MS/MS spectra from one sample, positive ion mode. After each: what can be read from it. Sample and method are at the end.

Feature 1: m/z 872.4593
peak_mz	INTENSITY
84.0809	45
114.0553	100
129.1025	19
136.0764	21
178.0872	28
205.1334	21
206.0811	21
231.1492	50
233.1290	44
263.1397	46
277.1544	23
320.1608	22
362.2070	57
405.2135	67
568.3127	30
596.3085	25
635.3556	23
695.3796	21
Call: Low-mass fragments fit 136.0764 C8H10NO+, 129.1025 C6H13N2O+, 114.0553 C5H8NO2+, 84.0809 C5H10N+. Observed at 1126 s.

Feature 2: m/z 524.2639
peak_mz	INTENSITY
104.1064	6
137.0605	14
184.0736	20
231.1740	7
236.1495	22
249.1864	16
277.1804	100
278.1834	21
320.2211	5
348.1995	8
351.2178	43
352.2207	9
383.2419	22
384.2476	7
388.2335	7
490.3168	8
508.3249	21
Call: Mass differences fit C2H8NO4P to 383.2419. Low-mass fragments fit 137.0605 C8H9O2+, 104.1064 C5H14NO+. Candidate ion formulas, none certain: C26H42N3O4S2+ (score 0.14, explains 89%). Observed at 1129 s.

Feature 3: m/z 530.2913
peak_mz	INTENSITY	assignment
104.1071	20	C5H14NO+
184.0733	100	C5H15NO4P+
236.1491	9	C10H22NO5+
313.2739	11	C19H37O3+
353.2435	5
367.2401	7	C21H36O3P+
409.7892	7
471.2121	6
512.3560	8
528.3489	4
Call: Ion formula probably C26H45NO8P+. Likely class: Glycerophospholipids. Observed at 1186 s.

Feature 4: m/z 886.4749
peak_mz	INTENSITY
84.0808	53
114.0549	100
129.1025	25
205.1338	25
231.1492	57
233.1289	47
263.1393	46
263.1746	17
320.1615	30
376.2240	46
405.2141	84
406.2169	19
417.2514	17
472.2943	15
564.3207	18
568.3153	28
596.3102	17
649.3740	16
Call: Low-mass fragments fit 129.1025 C6H13N2O+, 114.0549 C5H8NO2+, 84.0808 C5H10N+. Observed at 1157 s.

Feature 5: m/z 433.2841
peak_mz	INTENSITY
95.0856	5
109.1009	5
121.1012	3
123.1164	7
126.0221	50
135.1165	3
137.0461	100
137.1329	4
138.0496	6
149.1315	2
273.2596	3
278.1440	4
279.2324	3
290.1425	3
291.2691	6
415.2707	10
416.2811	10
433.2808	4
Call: Low-mass fragments fit 137.0461 C5H5N4O+, 123.1164 C9H15+, 109.1009 C8H13+, 95.0856 C7H11+. Observed at 1241 s.

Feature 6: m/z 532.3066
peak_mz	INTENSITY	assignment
104.1068	35	C5H14NO+
105.1105	3
125.0002	2
184.0738	100	C5H15NO4P+
185.0778	6
258.1103	2
445.2549	5
496.2796	2
514.2931	12	C26H45NO7P+
515.2978	3
Call: Probably PC 18:3, C26H46NO8P, as [M+H]+. Observed at 1214 s.

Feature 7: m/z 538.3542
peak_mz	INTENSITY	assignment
104.1069	60	C5H14NO+
105.1101	3
184.0739	100	C5H15NO4P+
185.0770	6
258.1101	3
502.3324	4
520.3419	38	C26H51NO7P+
521.3456	10
Call: Probably LPC 18:1;O, C26H52NO8P, as [M+H]+. Observed at 1337 s.

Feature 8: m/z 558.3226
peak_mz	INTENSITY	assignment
104.1069	47	C5H14NO+
105.1102	2
124.9999	2
184.0738	100	C5H15NO4P+
185.0771	5
258.1105	2
522.2988	3
540.3093	17	C28H47NO7P+
541.3132	5
Call: Tentatively the lipid LPC 20:5;O (C28H48NO8P, [M+H]+). Observed at 1282 s.

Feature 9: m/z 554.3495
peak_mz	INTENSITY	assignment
104.1068	65	C5H14NO+
105.1101	3
124.9997	3
184.0737	100	C5H15NO4P+
185.0768	5
258.1121	3
406.1987	4
424.2100	53	C18H35NO8P+
425.2137	10
520.3417	12
521.3447	3
536.3364	4	C26H51NO8P+
554.3478	5	C26H53NO9P+ precursor
Call: Tentatively the lipid PC 18:0;O (C26H52NO9P, [M+H]+). Observed at 1342 s.

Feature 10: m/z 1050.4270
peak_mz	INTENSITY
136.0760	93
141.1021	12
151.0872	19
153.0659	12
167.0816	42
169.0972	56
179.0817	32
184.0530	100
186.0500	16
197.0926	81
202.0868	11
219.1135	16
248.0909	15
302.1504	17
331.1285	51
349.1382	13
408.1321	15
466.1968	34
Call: Low-mass fragments fit 169.0972 C8H13N2O2+, 167.0816 C8H11N2O2+, 153.0659 C7H9N2O2+, 151.0872 C8H11N2O+, 141.1021 C7H13N2O+, 136.0760 C8H10NO+. Observed at 1042 s.

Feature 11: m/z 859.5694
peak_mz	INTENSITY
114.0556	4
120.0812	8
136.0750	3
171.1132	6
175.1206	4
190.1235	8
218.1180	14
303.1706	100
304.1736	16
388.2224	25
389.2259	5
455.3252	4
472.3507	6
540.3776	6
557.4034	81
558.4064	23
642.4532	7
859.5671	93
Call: Low-mass fragments fit 171.1132 C8H15N2O2+, 120.0812 C8H10N+. Observed at 1101 s.

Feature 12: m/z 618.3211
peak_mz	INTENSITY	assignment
104.1067	4	C5H14NO+
107.0490	35	C7H7O+
116.1067	11	C6H14NO+
120.0816	2
133.0655	9	C9H9O+
142.1228	5	C8H16NO+
150.0917	100	C9H12NO+
151.0950	8
166.0867	7	C9H12NO2+
184.0743	9
248.1650	12	C15H22NO2+
249.1681	2
276.1604	11	C16H22NO3+
277.1634	2
343.1653	24	C19H23N2O4+
344.1685	5
Call: Tentatively Spiroidesin, CCCCCC(=O)NC(CCc1ccc(O)cc1)C(=O)NC(CCc1ccc(O)cc1)C(=O)NC(Cc1ccccc1)C(=O)O or a related isomer (C35H43N3O7, [M+H]+). Likely class: Carboxylic acids and derivatives. Observed at 1198 s.
Ranked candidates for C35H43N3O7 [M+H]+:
- Spiroidesin, CCCCCC(=O)NC(CCc1ccc(O)cc1)C(=O)NC(CCc1ccc(O)cc1)C(=O)NC(Cc1ccccc1)C(=O)O, p=59%
- not listed, p=41%

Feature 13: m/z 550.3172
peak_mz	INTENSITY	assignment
104.1068	58	C5H14NO+
105.1102	3
124.9999	3
184.0738	100	C5H15NO4P+
185.0771	5
258.1107	2
299.1133	2
312.1210	3
424.2097	6	C18H35NO8P+
464.2415	6	C21H39NO8P+
504.2725	16	C24H43NO8P+
505.2763	4
516.3099	6
Call: Ion C26H49NO9P+, likely [M+H]+ of C26H48NO9P; structure open. Likely class: Glycerophospholipids. Observed at 1251 s.

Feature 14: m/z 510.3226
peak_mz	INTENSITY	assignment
104.1070	57	C5H14NO+
105.1102	3
125.0002	2
184.0739	100	C5H15NO4P+
185.0774	5
236.1495	12	C10H22NO5+
258.1105	3
309.2425	2
474.3107	5
492.3220	42
493.3276	12
494.3438	3
Call: Tentatively the lipid LPC 16:1;O (C24H48NO8P, [M+H]+). Observed at 1235 s.

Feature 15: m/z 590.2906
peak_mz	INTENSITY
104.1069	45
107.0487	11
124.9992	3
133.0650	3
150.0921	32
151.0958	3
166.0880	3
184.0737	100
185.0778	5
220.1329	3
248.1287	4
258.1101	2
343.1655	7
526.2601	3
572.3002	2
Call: Low-mass fragments fit 150.0921 C9H12NO+, 104.1069 C5H14NO+. Observed at 1096 s.

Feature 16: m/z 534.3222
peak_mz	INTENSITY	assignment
104.1069	58	C5H14NO+
105.1100	3
124.9998	2
184.0739	100	C5H15NO4P+
185.0768	5
258.1107	3
498.2992	4
516.3097	27	C26H47NO7P+
517.3129	7
Call: Probably PC 18:2, C26H48NO8P, as [M+H]+. Observed at 1243 s.

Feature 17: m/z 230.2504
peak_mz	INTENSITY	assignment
141.0013	3
158.0271	2
212.2378	17	C14H30N+
213.2406	3
230.2482	100	C14H32NO+ precursor
Call: Ion C14H32NO+, likely [M+H]+ of C14H31NO; structure open. Observed at 1046 s.

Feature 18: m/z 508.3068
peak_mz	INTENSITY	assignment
104.1068	53	C5H14NO+
105.1102	3
125.0000	2
137.0459	8
184.0738	100	C5H15NO4P+
185.0770	4
236.1499	18	C10H22NO5+
258.1101	2
474.3226	7
490.2942	6	C24H45NO7P+
492.3330	58
493.3364	7
508.3054	16	C24H47NO8P+ precursor
Call: Tentatively the lipid LPC 16:2;O (C24H46NO8P, [M+H]+). Observed at 1211 s.

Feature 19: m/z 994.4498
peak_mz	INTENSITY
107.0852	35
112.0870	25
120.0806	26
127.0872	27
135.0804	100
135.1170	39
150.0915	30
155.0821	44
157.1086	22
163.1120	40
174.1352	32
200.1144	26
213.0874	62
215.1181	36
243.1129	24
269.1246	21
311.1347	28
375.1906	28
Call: Low-mass fragments fit 174.1352 C6H16N5O+, 163.1120 C11H15O+, 157.1086 C6H13N4O+, 155.0821 C7H11N2O2+, 150.0915 C9H12NO+, 135.1170 C10H15+, 135.0804 C9H11O+, 127.0872 C6H11N2O+, 120.0806 C8H10N+, 112.0870 C5H10N3+, 107.0852 C8H11+. Observed at 1049 s.

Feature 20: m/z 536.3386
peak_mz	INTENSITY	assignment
104.1068	56	C5H14NO+
105.1105	4
184.0737	100	C5H15NO4P+
185.0769	6
236.1493	3
258.1100	3
500.3154	3
518.3261	25	C26H49NO7P+
519.3297	7
Call: Ion C26H51NO8P+, likely [M+H]+ of C26H50NO8P; structure open. Likely class: Glycerophospholipids. Observed at 1288 s.

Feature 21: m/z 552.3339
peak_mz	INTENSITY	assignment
104.1066	59	C5H14NO+
105.1096	2
125.0003	3
184.0737	100	C5H15NO4P+
185.0777	7
236.1478	9
256.0945	3
299.1121	4
312.1207	4	C11H23NO7P+
406.2003	3
424.2096	18	C18H35NO8P+
425.2145	4
464.2403	6	C21H39NO8P+
466.3161	3
518.3241	8
519.3312	2
534.3287	3
552.3370	3
Call: Tentatively the lipid LPC 18:2;O2 (C26H50NO9P, [M+H]+). Observed at 1299 s.

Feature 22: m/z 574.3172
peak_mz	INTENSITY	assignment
104.1069	45	C5H14NO+
105.1099	2
124.9996	3
184.0737	100	C5H15NO4P+
185.0771	5
528.2726	17	C26H43NO8P+
529.2764	4
540.3102	3
Call: Ion C28H49NO9P+, likely [M+H]+ of C28H48NO9P; structure open. Observed at 1264 s.

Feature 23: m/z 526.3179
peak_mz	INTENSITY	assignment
104.1069	47	C5H14NO+
184.0738	100	C5H15NO4P+
185.0769	5
222.0891	5	C8H17NO4P+
236.1496	23	C10H22NO5+
237.1523	2
256.0942	6	C8H19NO6P+
281.1025	3
299.1128	15
312.1208	12	C11H23NO7P+
340.1523	3
360.2014	2
400.2323	9
440.2646	3
492.3253	11
493.3325	4
508.3212	5
526.3142	5	C24H49NO9P+ precursor
Call: Tentatively the lipid PC 16:0;O (C24H48NO9P, [M+H]+). Observed at 1236 s.

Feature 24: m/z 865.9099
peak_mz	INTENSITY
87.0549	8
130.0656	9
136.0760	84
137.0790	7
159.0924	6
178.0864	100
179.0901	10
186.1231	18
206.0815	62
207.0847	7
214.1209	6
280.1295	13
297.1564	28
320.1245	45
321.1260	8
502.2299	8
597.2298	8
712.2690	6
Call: Low-mass fragments fit 159.0924 C10H11N2+, 136.0760 C8H10NO+, 130.0656 C9H8N+, 87.0549 C3H7N2O+. Observed at 1124 s.

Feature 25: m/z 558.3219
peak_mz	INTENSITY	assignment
104.1068	44	C5H14NO+
105.1100	2
124.9997	2
184.0737	100	C5H15NO4P+
185.0771	5
258.1110	2
522.2988	2
540.3094	17	C28H47NO7P+
541.3134	5
Call: Tentatively the lipid LPC 20:5;O (C28H48NO8P, [M+H]+). Observed at 1252 s.

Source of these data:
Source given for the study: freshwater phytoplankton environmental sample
MS platform: impact
Run details: setting: eutrophic fishpond; extract: 75% methanol in water; material: plankton net biomass from pond surface water; method: C18 reversed-phase, ESI positive, Bruker Impact HD QTOF
Data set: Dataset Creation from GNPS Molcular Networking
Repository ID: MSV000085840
